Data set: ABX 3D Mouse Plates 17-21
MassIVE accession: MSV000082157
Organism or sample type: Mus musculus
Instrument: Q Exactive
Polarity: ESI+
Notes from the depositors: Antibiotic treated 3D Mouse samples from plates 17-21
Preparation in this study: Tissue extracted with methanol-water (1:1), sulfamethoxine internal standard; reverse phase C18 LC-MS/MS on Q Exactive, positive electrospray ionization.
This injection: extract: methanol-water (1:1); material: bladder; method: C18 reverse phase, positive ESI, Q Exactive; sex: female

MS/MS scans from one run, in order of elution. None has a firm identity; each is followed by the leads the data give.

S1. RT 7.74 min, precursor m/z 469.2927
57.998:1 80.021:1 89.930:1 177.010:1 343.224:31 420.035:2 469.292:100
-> Ion formula probably C27H42NaO5+. A better scan would help confirm this.
Peaks: 469.292 precursor; 343.224 C20H32NaO3+

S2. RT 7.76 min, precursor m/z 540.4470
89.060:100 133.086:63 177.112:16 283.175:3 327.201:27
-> [M+NH4]+ of C28H58O8; a weak lead is CCCCCCCCCCCCCCOCCOCCOCCOCCOCCOCCOCCO or something close to it.
Ranked candidates for C28H58O8 [M+NH4]+: CCCCCCCCCCCCCCOCCOCCOCCOCCOCCOCCOCCO: 0.61; something else: 0.39
Peaks: 327.201 C14H31O8+

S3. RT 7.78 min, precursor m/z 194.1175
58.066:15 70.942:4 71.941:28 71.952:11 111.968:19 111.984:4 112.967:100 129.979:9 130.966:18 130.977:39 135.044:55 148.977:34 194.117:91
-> Ion formula probably C11H16NO2+. Some main peaks are unassigned, so the spectrum may be mixed.
